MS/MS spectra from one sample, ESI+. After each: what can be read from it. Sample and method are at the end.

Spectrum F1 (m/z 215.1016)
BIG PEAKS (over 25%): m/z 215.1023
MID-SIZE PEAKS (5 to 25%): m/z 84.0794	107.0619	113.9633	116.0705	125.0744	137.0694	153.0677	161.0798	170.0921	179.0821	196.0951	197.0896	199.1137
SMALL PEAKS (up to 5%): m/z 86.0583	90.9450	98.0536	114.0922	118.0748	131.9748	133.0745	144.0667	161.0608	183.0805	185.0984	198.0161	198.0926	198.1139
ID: Best ion formula, uncertain: C9H15N2O4+. A better scan would help confirm this. Retention 0.5 min.

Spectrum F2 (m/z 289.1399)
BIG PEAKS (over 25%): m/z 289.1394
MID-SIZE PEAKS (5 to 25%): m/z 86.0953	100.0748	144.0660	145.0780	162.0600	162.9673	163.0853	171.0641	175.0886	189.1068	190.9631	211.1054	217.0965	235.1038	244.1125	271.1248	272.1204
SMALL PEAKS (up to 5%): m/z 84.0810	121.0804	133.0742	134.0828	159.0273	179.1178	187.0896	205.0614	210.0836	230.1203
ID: Best ion formula, uncertain: C12H21N2O6+. A better scan would help confirm this. Retention 0.5 min.

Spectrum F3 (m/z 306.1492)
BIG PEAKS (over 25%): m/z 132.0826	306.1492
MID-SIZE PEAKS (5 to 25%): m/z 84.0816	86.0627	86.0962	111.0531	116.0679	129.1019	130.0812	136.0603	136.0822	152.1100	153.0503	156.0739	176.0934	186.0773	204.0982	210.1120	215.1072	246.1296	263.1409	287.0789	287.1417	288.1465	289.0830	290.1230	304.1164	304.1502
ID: Fragments with one fitting formula: 86.0962 C5H12N+, 84.0816 C5H10N+. Retention 0.5 min.

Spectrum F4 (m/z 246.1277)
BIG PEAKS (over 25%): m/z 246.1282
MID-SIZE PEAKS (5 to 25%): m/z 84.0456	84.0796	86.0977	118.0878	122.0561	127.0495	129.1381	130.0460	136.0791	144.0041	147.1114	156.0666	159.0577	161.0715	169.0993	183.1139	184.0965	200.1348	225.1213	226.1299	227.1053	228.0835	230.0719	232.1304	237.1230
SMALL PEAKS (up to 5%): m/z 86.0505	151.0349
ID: Fragments with one fitting formula: 129.1381 C7H17N2+, 86.0977 C5H12N+, 84.0796 C5H10N+, 84.0456 C4H6NO+. Retention 0.5 min.

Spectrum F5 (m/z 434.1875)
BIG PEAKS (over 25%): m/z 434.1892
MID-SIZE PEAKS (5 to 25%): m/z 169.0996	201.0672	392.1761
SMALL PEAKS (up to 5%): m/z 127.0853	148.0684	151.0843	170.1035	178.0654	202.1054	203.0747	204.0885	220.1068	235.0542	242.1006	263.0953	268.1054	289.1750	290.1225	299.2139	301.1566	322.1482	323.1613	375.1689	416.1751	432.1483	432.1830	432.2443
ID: Mass differences fit H2O to 416.1751, C2H2O to 392.1761. Retention 0.5 min.

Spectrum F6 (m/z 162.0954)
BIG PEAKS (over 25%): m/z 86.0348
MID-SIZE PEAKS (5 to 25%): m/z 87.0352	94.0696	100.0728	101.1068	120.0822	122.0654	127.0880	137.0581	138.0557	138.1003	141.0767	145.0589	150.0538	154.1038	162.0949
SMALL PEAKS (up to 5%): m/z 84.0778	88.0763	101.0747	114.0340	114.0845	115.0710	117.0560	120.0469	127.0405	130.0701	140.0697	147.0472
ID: Not annotated. Retention 0.6 min.

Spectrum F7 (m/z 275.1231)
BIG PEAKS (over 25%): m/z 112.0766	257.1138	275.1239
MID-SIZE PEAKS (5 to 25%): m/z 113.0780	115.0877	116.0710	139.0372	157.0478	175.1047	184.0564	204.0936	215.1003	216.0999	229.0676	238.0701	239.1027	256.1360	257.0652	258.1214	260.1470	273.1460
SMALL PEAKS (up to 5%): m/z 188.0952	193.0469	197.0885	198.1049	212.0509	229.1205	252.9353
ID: Best ion formula, uncertain: C11H19N2O6+. A better scan would help confirm this. Retention 0.7 min.
Assigned peaks: m/z 275.1239 C11H19N2O6+ precursor; m/z 257.1138 C11H17N2O5+ (H2O lost); m/z 239.1027 C11H15N2O4+ (2 H2O lost); m/z 193.0469 C5H9N2O6+ (C6H10 lost); m/z 116.0710 C5H10NO2+ (C6H9NO4 lost); m/z 115.0877 C5H11N2O+ (C6H8O5 lost); m/z 112.0766 C6H10NO+ (C5H9NO5 lost)

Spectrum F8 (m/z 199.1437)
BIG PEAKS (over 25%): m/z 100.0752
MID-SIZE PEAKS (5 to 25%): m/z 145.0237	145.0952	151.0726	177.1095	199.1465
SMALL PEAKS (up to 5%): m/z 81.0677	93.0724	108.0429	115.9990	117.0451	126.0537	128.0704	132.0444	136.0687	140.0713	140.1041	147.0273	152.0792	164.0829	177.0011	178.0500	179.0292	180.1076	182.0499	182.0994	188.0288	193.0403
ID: Best ion formula, uncertain: C10H19N2O2+. Retention 0.7 min.
Assigned peaks: m/z 199.1465 C10H19N2O2+ precursor; m/z 128.0704 C6H10NO2+ (C4H9N lost); m/z 100.0752 C5H10NO+ (C5H9NO lost)

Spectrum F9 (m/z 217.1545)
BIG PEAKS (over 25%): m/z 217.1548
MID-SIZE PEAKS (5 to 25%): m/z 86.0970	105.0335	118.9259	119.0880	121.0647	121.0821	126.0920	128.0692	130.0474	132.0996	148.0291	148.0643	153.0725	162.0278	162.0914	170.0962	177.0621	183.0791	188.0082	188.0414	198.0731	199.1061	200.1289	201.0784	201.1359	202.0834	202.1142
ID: Best ion formula, uncertain: C10H21N2O3+. A better scan would help confirm this. Retention 0.7 min.

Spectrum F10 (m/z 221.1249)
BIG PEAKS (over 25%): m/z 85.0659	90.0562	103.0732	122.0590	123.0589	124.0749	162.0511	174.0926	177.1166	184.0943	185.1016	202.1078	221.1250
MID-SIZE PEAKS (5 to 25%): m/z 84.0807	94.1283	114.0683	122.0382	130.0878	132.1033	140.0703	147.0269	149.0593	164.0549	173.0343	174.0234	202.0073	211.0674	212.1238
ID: Best ion formula, uncertain: C10H18N2NaO2+. This ion alone may not settle the call. Retention 0.7 min.

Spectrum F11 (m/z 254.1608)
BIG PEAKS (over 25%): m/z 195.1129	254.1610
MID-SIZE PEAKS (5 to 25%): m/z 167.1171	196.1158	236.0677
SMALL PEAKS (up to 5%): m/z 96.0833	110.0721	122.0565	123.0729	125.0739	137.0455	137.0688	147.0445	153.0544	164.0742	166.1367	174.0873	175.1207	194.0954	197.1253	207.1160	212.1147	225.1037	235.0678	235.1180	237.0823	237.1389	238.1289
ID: Best ion formula, uncertain: C10H24NO6+. The call may need more than this one scan. Retention 0.8 min.

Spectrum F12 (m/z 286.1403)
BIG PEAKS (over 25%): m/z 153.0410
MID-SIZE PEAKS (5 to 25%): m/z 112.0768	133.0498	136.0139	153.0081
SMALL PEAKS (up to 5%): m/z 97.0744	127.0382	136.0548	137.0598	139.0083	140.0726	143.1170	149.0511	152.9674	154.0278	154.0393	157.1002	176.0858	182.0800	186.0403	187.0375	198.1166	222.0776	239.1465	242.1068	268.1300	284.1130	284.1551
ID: Fragments with one fitting formula: 112.0768 C6H10NO+. Candidate ion formulas, none certain: C12H20N3O5+ (score 0.24, explains 61%). Retention 0.8 min.

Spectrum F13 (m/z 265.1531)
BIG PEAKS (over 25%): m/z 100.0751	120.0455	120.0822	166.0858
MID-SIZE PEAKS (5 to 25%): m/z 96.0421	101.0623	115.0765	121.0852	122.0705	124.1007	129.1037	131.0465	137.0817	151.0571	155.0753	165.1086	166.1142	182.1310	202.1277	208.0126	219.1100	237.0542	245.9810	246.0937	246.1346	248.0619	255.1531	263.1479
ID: C14H21N2O3+; most likely C14H20N2O3 as [M+H]+. No structure assigned. A better scan would help confirm this. Retention 0.9 min.
Assigned peaks: m/z 166.0858 C9H12NO2+ (C5H9NO lost); m/z 131.0465 C4H7N2O3+ (C10H14 lost); m/z 120.0455 C7H6NO+ (C7H15NO2 lost); m/z 115.0765 C6H11O2+ (C8H10N2O lost); m/z 100.0751 C5H10NO+ (C9H11NO2 lost)
Candidates for C14H20N2O3 [M+H]+, with the chance of each: 2-(5-aminopentanoylamino)-3-phenylpropanoic acid, NCCCCC(=O)NC(Cc1ccccc1)C(=O)O: 0.21; none of these: 0.79

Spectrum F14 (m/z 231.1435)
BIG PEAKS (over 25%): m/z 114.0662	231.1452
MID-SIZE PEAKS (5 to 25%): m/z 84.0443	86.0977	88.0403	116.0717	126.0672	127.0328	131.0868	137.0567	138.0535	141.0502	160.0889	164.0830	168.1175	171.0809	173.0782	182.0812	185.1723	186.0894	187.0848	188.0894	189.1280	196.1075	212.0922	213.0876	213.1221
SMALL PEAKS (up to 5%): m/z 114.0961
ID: Mass differences fit H2O + NH3 to 196.1075. Fragments with one fitting formula: 84.0443 C4H6NO+. Retention 0.9 min.

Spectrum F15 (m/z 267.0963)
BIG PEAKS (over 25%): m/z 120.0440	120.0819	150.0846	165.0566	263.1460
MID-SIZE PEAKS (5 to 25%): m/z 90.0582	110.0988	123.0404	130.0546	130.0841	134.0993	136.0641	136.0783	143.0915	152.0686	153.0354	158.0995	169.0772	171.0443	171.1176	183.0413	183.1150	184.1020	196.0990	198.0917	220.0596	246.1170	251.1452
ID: Best ion formula, uncertain: C12H15N2O5+. A better scan would help confirm this. Retention 0.9 min.

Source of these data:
Species: Mus musculus
Mass spectrometer: maXis
Sample: treatment: Streptococcus with PIC; material: cecum
Project: CalTech murine model autism study
Tags: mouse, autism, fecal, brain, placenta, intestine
